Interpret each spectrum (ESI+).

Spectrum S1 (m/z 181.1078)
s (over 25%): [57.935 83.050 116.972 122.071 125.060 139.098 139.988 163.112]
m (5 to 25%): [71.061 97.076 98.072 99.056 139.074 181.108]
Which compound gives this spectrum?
Ion formula probably C8H13N4O+. Another ion of the same compound would help confirm this. Retention 1039 s.

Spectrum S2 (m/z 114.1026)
s (over 25%): [70.066 [C4H8N+ (loss of CH4N2)] 72.081 [C4H10N+ (loss of CH2N2)] 84.064 97.076 [C5H9N2+ (loss of NH3)] 114.103 [C5H12N3+ (precursor)]]
m (5 to 25%): [54.034 [C3H4N+ (loss of C2H8N2)] 55.038 55.055 [C4H7+ (loss of CH5N3)] 56.050 [C3H6N+ (loss of C2H6N2)] 71.061 [C3H7N2+ (loss of C2H5N)] 72.064 72.069 83.061 [C4H7N2+ (loss of CH5N)] 84.058]
Identity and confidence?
Ion formula C5H12N3+; adduct and structure open. Retention 1039 s.

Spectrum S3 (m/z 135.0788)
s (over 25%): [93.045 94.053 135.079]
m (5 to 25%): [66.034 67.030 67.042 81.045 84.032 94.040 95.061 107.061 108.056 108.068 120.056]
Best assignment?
Precursor loses HCN to 108.068. By mass alone: 120.056 C6H6N3+, 108.056 C5H6N3+, 107.061 C6H7N2+, 95.061 C5H7N2+, 94.040 C4H4N3+, 93.045 C5H5N2+, 81.045 C4H5N2+, 67.030 C3H3N2+, 66.034 C4H4N+. Retention 1040 s.

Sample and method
Sample origin: Arabidopsis thaliana
Instrument: Q Exactive
Genotype: wild type (Col)
Extract: methanol-water (1:1)
Method: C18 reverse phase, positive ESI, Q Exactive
Material: leaves
Treatment: wounding
Time: 1 h after wounding
Setting: far-red enriched light
Dataset: Athaliana WT mutant 0-6h positive mode
